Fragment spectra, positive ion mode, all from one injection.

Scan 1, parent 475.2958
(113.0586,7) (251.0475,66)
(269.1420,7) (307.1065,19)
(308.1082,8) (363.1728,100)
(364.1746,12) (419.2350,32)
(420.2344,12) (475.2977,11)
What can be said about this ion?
Precursor loses C4H8 to 419.2350. Ion C28H44O4P+, likely [M+H]+ of C28H43O4P; structure open. tR 6.5 min.
Candidates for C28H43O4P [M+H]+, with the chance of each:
- bis(2,4-ditert-butylphenyl) hydrogen phosphate, CC(C)(C)c1ccc(OP(=O)(O)Oc2ccc(C(C)(C)C)cc2C(C)(C)C)c(C(C)(C)C)c1, p=0.30
- bis(2,6-ditert-butylphenyl) hydrogen phosphate, CC(C)(C)c1cccc(C(C)(C)C)c1OP(=O)(O)Oc1c(C(C)(C)C)cccc1C(C)(C)C, p=0.07
- CC(C)(C)CC(C)(C)c1ccc(OP(=O)(O)Oc2ccc(C(C)(C)CC(C)(C)C)cc2)cc1, p=0.04
- bis(3,5-ditert-butylphenyl) hydrogen phosphate, CC(C)(C)c1cc(OP(=O)(O)Oc2cc(C(C)(C)C)cc(C(C)(C)C)c2)cc(C(C)(C)C)c1, p=0.03
- none of these, p=0.56

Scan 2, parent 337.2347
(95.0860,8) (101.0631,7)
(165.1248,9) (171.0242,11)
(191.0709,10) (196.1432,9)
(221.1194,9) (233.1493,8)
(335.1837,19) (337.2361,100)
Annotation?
Ion formula C18H34NaO4+; adduct and structure open. This ion alone may not settle the call. tR 6.7 min.

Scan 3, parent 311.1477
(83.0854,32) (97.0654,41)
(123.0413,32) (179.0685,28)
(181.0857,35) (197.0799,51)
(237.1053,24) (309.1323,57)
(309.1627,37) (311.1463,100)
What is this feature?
Best ion formula, uncertain: C14H24NaO6+. A better scan would help confirm this. tR 7.0 min.

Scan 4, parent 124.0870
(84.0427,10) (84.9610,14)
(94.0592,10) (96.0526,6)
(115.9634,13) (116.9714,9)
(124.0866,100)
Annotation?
Best ion formula, uncertain: C6H10N3+. A better scan would help confirm this. tR 6.5 min.

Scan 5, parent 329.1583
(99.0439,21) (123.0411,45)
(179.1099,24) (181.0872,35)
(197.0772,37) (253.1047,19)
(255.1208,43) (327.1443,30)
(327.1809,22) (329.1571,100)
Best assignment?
Best ion formula, uncertain: C14H26NaO7+. This ion alone may not settle the call. tR 6.8 min.

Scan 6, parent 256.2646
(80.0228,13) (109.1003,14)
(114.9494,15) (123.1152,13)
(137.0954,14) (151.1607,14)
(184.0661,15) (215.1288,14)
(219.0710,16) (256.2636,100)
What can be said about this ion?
Best ion formula, uncertain: C16H34NO+. Much of the strong signal is not assigned to this ion. tR 6.4 min.

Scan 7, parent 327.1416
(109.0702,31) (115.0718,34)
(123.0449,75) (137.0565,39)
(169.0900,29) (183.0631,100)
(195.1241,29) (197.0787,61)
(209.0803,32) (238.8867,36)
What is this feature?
Best ion formula, uncertain: C14H24NaO7+. This spectrum alone may not be enough to confirm it. tR 6.9 min.

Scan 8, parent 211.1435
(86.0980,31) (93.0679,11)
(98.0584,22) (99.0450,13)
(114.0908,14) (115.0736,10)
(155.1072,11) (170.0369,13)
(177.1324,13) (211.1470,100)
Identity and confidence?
Small ions: 155.1072 C9H15O2+, 99.0450 C5H7O2+. No formula scored well. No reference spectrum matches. tR 6.7 min.

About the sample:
Mass spectrometer: maXis
Run details: method: maXis; run type: blank
Title: UCSF E lenta cultures of 30 isolates
